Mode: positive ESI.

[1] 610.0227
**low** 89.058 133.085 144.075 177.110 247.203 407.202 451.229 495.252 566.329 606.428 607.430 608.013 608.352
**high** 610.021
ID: Low-mass fragments fit 89.058 C4H9O2+. Often a marker: 89.058 (polyethylene glycol unit); isomers are possible. It comes off at 413 s.

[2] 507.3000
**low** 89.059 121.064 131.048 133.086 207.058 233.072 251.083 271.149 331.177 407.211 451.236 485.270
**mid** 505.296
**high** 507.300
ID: Losses from the precursor: C4H8 to 451.236. Low-mass fragments fit 89.059 C4H9O2+. Often a marker: 89.059 (polyethylene glycol unit); isomers are possible. It comes off at 417 s.

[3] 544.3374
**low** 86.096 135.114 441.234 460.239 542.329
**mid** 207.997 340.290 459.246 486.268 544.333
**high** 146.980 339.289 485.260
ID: The ion is C26H52NNaO7P+. Likely class: Glycerophospholipids. It comes off at 394 s.
Peaks:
- m/z 86.096 C5H12N+
- m/z 441.234 C21H39NaO6P+ loss of C5H13NO
- m/z 459.246 C21H41NaO7P+ loss of C5H11N
- m/z 460.239 C20H40NNaO7P+ loss of C6H12
- m/z 485.260 C23H43NaO7P+ loss of C3H9N

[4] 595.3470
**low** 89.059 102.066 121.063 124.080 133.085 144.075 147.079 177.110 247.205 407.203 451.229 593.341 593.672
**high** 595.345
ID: Low-mass fragments fit 144.075 C5H10N3O2+, 89.059 C4H9O2+. Often a marker: 89.059 (polyethylene glycol unit); isomers are possible. It comes off at 413 s.

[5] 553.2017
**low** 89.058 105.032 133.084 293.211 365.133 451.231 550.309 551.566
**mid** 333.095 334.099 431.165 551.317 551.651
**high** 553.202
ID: Best ion formula, uncertain: C28H34NaO10+. A better scan would help confirm this. It comes off at 410 s.

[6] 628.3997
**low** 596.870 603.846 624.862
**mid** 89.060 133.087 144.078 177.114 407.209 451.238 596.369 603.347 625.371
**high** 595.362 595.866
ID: Losses from the precursor: CH4O to 596.369. Low-mass fragments fit 89.060 C4H9O2+. It comes off at 420 s.

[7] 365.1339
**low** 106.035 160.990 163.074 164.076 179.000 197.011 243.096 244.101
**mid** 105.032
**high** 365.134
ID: [M+Na]+ of C20H22O5; best candidate, uncertain: Di(propylene glycol) dibenzoate, CC(COCC(C)OC(=O)c1ccccc1)OC(=O)c1ccccc1. Likely class: Benzene and substituted derivatives. It comes off at 408 s.
Peaks:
- m/z 163.074 C8H12NaO2+
- m/z 365.134 C20H22NaO5+ (precursor)
Possible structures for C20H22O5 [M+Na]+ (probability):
- Di(propylene glycol) dibenzoate, CC(COCC(C)OC(=O)c1ccccc1)OC(=O)c1ccccc1: 54%
- 2-(2-benzoyloxypropoxy)propyl benzoate, CC(COC(=O)c1ccccc1)OCC(C)OC(=O)c1ccccc1: 16%
- 2-(1-benzoyloxypropan-2-yloxy)propyl benzoate, CC(COC(=O)c1ccccc1)OC(C)COC(=O)c1ccccc1: 7%
- other: 23%

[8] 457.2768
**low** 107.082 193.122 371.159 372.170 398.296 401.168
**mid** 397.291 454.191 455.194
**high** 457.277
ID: Best ion formula, uncertain: C22H42NaO8+. A better scan would help confirm this. It comes off at 402 s.

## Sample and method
Organism: Homo sapiens
Acquired on: maXis
Preparation in this study: Swabs extracted in 90% ethanol; samples injected in 50% MeOH with 1 uM sulfadimethoxine; C18 reversed-phase UHPLC on a Bruker maXis Impact, positive mode MS/MS.
Treatment: after probiotic supplement
Method: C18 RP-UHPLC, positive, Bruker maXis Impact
Clinical group: pregnant
Material: vaginal swab
Data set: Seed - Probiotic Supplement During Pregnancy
